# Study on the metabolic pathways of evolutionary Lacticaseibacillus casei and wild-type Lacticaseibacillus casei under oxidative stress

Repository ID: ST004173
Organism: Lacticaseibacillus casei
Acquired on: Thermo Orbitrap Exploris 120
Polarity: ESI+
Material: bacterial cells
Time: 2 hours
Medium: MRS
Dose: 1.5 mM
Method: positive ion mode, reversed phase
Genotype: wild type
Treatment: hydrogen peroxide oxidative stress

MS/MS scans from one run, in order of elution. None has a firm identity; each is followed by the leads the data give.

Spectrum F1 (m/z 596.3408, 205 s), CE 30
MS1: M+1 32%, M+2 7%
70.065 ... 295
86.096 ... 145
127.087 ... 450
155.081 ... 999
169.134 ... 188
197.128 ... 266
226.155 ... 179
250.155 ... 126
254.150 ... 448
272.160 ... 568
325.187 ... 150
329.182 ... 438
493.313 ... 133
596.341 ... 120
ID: Likely formula C27H45N7O8 ([M+H]+, ion C27H46N7O8+).

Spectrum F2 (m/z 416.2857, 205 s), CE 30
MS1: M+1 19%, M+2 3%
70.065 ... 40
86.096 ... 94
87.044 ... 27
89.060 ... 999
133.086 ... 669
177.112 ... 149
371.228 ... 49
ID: Assigned ions: 371.228 C16H35O9+, 177.112 C8H17O4+, 133.086 C6H13O3+, 89.060 C4H9O2+. Likely formula C18H38O9 ([M+NH4]+, ion C18H42NO9+). Class: Organooxygen compounds.
Structure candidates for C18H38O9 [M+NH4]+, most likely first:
- 3,6,9,12,15,18,21,24-octaoxahexacosan-1-ol, CCOCCOCCOCCOCCOCCOCCOCCOCCO: 41%
- none of these: 59%

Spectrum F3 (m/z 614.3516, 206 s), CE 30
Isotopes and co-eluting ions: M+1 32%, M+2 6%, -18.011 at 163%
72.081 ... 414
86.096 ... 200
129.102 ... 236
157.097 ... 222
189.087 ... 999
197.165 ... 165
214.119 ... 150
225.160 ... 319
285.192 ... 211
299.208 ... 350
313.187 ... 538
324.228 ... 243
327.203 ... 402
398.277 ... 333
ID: Peaks explained: 313.187 C14H25N4O4+, 189.087 C7H13N2O4+. Likely formula C27H47N7O9 ([M+H]+, ion C27H48N7O9+).

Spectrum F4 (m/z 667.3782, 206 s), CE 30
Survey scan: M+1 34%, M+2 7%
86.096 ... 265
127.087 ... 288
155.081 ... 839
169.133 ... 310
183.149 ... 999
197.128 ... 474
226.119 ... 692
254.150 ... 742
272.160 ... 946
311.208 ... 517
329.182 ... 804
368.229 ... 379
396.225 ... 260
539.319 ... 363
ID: Assigned ions: 329.182 C14H25N4O5+, 272.160 C12H22N3O4+, 254.150 C12H20N3O3+, 226.119 C10H16N3O3+, 183.149 C10H19N2O+, 155.081 C7H11N2O2+. Likely formula C30H50N8O9 ([M+H]+, ion C30H51N8O9+). Class: Polypeptides.

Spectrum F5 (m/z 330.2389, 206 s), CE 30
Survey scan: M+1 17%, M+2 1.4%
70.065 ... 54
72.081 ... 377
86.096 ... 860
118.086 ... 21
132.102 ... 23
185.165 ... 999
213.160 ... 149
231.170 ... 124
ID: Fragment formulas: 185.165 C10H21N2O+, 86.096 C5H12N+. Likely formula C16H31N3O4 ([M+H]+, ion C16H32N3O4+).
Structure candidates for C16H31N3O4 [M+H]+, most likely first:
- Leu-Val-Val, CC(C)CC(N)C(=O)NC(C(=O)NC(C(=O)O)C(C)C)C(C)C: 11%
- Ile-Val-Val, CCC(C)C(N)C(=O)NC(C(=O)NC(C(=O)O)C(C)C)C(C)C: 5%
- Val-Ile-Val, CCC(C)C(NC(=O)C(N)C(C)C)C(=O)NC(C(=O)O)C(C)C: 5%
- Val-Leu-Val, CC(C)CC(NC(=O)C(N)C(C)C)C(=O)NC(C(=O)O)C(C)C: 3%
- none of these: 76%

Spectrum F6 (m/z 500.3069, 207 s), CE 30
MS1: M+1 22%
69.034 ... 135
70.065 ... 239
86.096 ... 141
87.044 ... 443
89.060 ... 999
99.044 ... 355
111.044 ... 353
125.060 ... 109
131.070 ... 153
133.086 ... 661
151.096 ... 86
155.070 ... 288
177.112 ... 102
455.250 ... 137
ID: Main product ions: 133.086 C6H13O3+, 89.060 C4H9O2+. Tentative composition C22H46NO11+.

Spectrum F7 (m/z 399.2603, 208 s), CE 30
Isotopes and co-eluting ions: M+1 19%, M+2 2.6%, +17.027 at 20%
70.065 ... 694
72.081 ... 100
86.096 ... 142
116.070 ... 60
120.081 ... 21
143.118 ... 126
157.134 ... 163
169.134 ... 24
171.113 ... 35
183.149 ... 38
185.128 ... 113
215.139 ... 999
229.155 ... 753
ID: Fragments: 229.155 C11H21N2O3+, 215.139 C10H19N2O3+, 70.065 C4H8N+. Tentatively CCC(C)C(NC(=O)C1CCCN1C(=O)C(NC(=O)C(C)N)C(C)C)C(=O)O or a related isomer (C19H34N4O5, [M+H]+).
Structure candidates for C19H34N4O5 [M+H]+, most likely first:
- CCC(C)C(NC(=O)C1CCCN1C(=O)C(NC(=O)C(C)N)C(C)C)C(=O)O: 12%
- CCC(C)C(NC(=O)C1CCCN1C(=O)C(C)NC(=O)C(N)C(C)C)C(=O)O (in silico): 4%
- none of these: 84%

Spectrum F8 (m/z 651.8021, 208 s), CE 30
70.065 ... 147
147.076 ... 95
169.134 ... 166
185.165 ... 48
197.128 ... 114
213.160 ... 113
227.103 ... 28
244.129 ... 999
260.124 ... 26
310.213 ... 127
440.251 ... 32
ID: Low-mass fragments fit 169.134 C9H17N2O+, 147.076 C5H11N2O3+, 70.065 C4H8N+. The spectrum may be mixed.

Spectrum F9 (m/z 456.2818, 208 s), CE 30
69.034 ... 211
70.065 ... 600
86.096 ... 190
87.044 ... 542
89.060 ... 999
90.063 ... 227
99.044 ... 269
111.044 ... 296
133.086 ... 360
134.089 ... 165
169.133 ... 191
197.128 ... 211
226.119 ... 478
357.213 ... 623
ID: Tentative composition C21H38N5O6+. The spectrum may be mixed.

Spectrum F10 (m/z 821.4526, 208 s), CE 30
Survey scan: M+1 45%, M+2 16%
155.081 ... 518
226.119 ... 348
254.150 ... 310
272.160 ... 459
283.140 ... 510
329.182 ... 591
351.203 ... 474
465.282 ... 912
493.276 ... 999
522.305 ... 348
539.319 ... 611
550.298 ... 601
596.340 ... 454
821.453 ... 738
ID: Low-mass fragments fit 155.081 C7H11N2O2+.

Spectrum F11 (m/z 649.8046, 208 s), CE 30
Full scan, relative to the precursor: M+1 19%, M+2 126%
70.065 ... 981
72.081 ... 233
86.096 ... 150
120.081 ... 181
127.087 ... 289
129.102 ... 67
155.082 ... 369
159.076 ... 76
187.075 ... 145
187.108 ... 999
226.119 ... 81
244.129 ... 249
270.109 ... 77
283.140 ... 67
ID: Low-mass fragments fit 155.082 C7H11N2O2+, 127.087 C6H11N2O+, 120.081 C8H10N+, 72.081 C4H10N+, 70.065 C4H8N+. Often a marker: 120.081 (phenylalanine immonium), 70.065 (proline immonium); isomers are possible.

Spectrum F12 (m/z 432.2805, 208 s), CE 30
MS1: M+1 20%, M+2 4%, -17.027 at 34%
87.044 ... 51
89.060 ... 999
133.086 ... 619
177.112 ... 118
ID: Assigned ions: 177.112 C8H17O4+, 133.086 C6H13O3+, 89.060 C4H9O2+, 87.044 C4H7O2+. Likely Nonaethylene glycol, OCCOCCOCCOCCOCCOCCOCCOCCOCCO (C18H38O10, [M+NH4]+). Class: Organooxygen compounds.
Structure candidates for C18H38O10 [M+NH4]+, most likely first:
- Nonaethylene glycol, OCCOCCOCCOCCOCCOCCOCCOCCOCCO: 88%
- none of these: 12%

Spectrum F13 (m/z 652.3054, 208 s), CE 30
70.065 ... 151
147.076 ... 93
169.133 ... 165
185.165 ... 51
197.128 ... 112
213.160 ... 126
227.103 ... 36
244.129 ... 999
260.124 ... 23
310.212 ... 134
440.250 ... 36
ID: Tentative composition C27H47KN7O9+. Another ion of the same compound would help confirm this. The spectrum may be mixed.

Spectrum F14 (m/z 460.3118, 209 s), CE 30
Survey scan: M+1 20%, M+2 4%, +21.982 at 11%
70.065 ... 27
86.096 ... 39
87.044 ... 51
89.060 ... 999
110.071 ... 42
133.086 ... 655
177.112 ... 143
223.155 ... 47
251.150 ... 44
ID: Assigned ions: 251.150 C11H23O6+, 177.112 C8H17O4+, 133.086 C6H13O3+, 89.060 C4H9O2+, 87.044 C4H7O2+. [M+NH4]+ of C20H42O10; best candidate, uncertain: PEG-10EO, CCOCCOCCOCCOCCOCCOCCOCCOCCOCCO. Class: Organooxygen compounds.
Structure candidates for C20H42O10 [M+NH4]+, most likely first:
- PEG-10EO, CCOCCOCCOCCOCCOCCOCCOCCOCCOCCO: 53%
- none of these: 47%

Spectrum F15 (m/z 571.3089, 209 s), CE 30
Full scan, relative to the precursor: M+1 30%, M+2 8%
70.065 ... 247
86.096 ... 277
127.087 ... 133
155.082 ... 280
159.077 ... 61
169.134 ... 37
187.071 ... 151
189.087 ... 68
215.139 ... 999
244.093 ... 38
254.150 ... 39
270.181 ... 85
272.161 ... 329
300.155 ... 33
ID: Peaks explained: 272.161 C12H22N3O4+, 215.139 C10H19N2O3+, 155.082 C7H11N2O2+. Tentative composition C25H43N6O9+.

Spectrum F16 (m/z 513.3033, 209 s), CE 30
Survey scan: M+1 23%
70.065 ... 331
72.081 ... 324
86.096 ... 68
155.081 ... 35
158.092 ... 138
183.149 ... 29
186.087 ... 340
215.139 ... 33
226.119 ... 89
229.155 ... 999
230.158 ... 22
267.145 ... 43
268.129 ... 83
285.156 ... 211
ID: Main product ions: 229.155 C11H21N2O3+, 186.087 C7H12N3O3+, 72.081 C4H10N+, 70.065 C4H8N+. Tentative composition C23H41N6O7+.

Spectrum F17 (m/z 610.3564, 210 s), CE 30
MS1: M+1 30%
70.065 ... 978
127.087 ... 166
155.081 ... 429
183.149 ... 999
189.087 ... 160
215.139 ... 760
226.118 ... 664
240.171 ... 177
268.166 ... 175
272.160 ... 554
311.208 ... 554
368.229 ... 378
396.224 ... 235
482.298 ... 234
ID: Main product ions: 226.118 C10H16N3O3+, 215.139 C10H19N2O3+, 183.149 C10H19N2O+, 70.065 C4H8N+. Likely formula C28H47N7O8 ([M+H]+, ion C28H48N7O8+).

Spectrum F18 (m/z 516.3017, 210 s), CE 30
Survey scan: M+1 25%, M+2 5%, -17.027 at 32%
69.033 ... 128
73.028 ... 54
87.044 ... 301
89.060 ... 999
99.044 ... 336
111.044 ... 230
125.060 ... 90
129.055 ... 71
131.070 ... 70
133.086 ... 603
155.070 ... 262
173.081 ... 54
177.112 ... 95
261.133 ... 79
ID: Main product ions: 133.086 C6H13O3+, 99.044 C5H7O2+, 89.060 C4H9O2+. Tentative composition C22H46NO12+.
Structure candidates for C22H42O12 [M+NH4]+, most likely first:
- OCCOCCOCCOCCOC1COC2C(OCCOCCOCCOCCO)COC12: 28%
- O=C(CCCCC(=O)OCCOCCOCCOCCO)OCCOCCOCCOCCO: 6%
- OCCOCCOCCOCCOCCOC1COC2C(OCCOCCOCCO)COC12 (in silico): 3%
- none of these: 63%

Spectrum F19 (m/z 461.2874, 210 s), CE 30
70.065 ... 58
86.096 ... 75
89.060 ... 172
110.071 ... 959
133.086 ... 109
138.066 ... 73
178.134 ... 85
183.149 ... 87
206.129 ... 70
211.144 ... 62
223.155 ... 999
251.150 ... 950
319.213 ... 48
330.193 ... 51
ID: Tentative composition C25H42NaO6+. The call may need more than this one scan. The spectrum may be mixed.

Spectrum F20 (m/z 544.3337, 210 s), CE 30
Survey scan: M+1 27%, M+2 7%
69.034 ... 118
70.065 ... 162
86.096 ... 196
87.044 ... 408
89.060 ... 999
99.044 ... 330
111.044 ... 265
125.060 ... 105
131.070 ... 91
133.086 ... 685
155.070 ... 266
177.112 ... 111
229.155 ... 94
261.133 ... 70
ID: Peaks explained: 155.070 C8H11O3+, 133.086 C6H13O3+, 111.044 C6H7O2+, 99.044 C5H7O2+, 89.060 C4H9O2+, 87.044 C4H7O2+. Tentative composition C24H50NO12+.

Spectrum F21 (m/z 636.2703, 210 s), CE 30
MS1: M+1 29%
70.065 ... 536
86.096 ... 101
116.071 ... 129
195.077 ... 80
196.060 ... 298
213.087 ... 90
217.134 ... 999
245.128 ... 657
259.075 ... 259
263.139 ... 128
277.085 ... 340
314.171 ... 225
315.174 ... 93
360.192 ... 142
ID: Assigned ions: 245.128 C14H17N2O2+, 217.134 C13H17N2O+. Likely formula C29H41N5O9S ([M+H]+, ion C29H42N5O9S+).
Structure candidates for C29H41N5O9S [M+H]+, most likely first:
- CS(=O)CCC(NC(=O)C(N)CCC(=O)O)C(=O)N1CCCC1C(=O)NC(Cc1ccccc1)C(=O)N1CCCC1C(=O)O (in silico): 15%
- none of these: 85%

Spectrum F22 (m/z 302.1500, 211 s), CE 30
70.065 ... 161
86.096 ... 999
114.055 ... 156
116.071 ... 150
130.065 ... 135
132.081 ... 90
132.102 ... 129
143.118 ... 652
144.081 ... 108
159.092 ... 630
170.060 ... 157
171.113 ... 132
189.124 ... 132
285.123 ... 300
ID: Fragments: 285.123 C16H17N2O3+, 159.092 C10H11N2+, 143.118 C7H15N2O+, 86.096 C5H12N+. [M+H]+ of C16H19N3O3; probably trp-pro, NC(Cc1c[nH]c2ccccc12)C(=O)N1CCCC1C(=O)O or a near isomer. Class: Carboxylic acids and derivatives. The spectrum may be mixed.
Structure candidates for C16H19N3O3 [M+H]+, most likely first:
- trp-pro, NC(Cc1c[nH]c2ccccc12)C(=O)N1CCCC1C(=O)O: 79%
- none of these: 21%

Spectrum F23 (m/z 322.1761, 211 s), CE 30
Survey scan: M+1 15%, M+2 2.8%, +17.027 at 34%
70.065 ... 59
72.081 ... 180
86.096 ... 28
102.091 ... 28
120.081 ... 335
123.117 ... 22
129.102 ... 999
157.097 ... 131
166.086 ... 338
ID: Peaks explained: 166.086 C9H12NO2+, 129.102 C6H13N2O+, 120.081 C8H10N+, 72.081 C4H10N+. Tentatively Val-Gly-Phe, CC(C)C(N)C(=O)NCC(=O)NC(Cc1ccccc1)C(=O)O or a related isomer (C16H23N3O4, [M+H]+). Class: Polypeptides.
Structure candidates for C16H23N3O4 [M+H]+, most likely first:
- Val-Gly-Phe, CC(C)C(N)C(=O)NCC(=O)NC(Cc1ccccc1)C(=O)O: 68%
- none of these: 32%

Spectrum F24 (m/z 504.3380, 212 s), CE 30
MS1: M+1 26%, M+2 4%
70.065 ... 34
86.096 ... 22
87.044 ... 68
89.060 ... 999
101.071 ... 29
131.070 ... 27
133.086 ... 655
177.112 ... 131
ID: Main product ions: 177.112 C8H17O4+, 133.086 C6H13O3+, 89.060 C4H9O2+, 87.044 C4H7O2+. [M+NH4]+ of C22H46O11; best candidate, uncertain: CCOCCOCCOCCOCCOCCOCCOCCOCCOCCOCCO. Class: Organooxygen compounds.
Structure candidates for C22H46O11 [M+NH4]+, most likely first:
- CCOCCOCCOCCOCCOCCOCCOCCOCCOCCOCCO: 63%
- OCCOCCOCCOCCOCCCCOCCOCCOCCOCCOCCO: 3%
- none of these: 34%

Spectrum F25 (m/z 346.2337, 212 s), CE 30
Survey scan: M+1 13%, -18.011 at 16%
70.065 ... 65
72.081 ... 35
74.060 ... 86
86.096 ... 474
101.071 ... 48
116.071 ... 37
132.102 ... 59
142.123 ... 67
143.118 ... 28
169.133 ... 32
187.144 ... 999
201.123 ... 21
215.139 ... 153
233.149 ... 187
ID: Fragments: 233.149 C10H21N2O4+, 215.139 C10H19N2O3+, 187.144 C9H19N2O2+, 86.096 C5H12N+. Tentatively Thr-Leu-Ile, CCC(C)C(NC(=O)C(CC(C)C)NC(=O)C(N)C(C)O)C(=O)O or a related isomer (C16H31N3O5, [M+H]+).
Structure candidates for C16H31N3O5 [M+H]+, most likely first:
- Thr-Ile-Ile, CCC(C)C(NC(=O)C(NC(=O)C(N)C(C)O)C(C)CC)C(=O)O: 13%
- Thr-Ile-Leu, CCC(C)C(NC(=O)C(N)C(C)O)C(=O)NC(CC(C)C)C(=O)O: 7%
- Thr-Leu-Ile, CCC(C)C(NC(=O)C(CC(C)C)NC(=O)C(N)C(C)O)C(=O)O: 5%
- none of these: 75%

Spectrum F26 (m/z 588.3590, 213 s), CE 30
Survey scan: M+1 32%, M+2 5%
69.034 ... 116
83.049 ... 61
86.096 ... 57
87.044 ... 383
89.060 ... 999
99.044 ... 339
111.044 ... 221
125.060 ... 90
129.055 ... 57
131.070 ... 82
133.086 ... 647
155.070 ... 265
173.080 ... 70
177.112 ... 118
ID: Likely formula C26H50O13 ([M+NH4]+, ion C26H54NO13+).

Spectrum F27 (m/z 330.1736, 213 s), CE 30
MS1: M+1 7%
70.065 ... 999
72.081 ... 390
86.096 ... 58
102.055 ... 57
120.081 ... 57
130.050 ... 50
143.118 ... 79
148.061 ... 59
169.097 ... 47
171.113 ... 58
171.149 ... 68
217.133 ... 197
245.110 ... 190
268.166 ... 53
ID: Tentative formulas, best first: C16H28NO4S+ (score 0.32, explains 54%). Low-mass fragments fit 171.113 C8H15N2O2+, 148.061 C5H10NO4+, 143.118 C7H15N2O+, 72.081 C4H10N+, 70.065 C4H8N+. Often a marker: 70.065 (proline immonium); isomers are possible.

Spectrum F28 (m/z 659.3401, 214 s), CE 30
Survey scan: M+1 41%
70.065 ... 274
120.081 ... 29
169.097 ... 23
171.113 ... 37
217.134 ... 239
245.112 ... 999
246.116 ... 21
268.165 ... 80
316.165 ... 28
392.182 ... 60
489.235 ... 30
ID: Main product ions: 268.165 C13H22N3O3+, 217.134 C13H17N2O+, 70.065 C4H8N+. [M+H]+ of C32H46N6O9; probably CC(NC(=O)C(N)C(C)C)C(=O)N1CCCC1C(=O)NC(Cc1ccccc1)C(=O)N1CCCC1C(=O)NC(CCC(=O)O)C(=O)O or a near isomer.
Structure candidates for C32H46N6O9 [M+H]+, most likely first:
- CC(NC(=O)C(N)C(C)C)C(=O)N1CCCC1C(=O)NC(Cc1ccccc1)C(=O)N1CCCC1C(=O)NC(CCC(=O)O)C(=O)O: 74%
- none of these: 26%

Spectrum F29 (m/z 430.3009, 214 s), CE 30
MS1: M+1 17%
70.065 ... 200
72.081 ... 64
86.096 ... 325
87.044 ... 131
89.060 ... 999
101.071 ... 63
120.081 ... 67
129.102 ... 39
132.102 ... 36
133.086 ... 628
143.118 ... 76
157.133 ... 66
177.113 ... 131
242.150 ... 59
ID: Low-mass fragments fit 133.086 C6H13O3+, 89.060 C4H9O2+, 87.044 C4H7O2+, 86.096 C5H12N+, 70.065 C4H8N+. Often a marker: 133.086 (polyethylene glycol unit), 89.060 (polyethylene glycol unit), 86.096 (leucine or isoleucine immonium); isomers are possible.
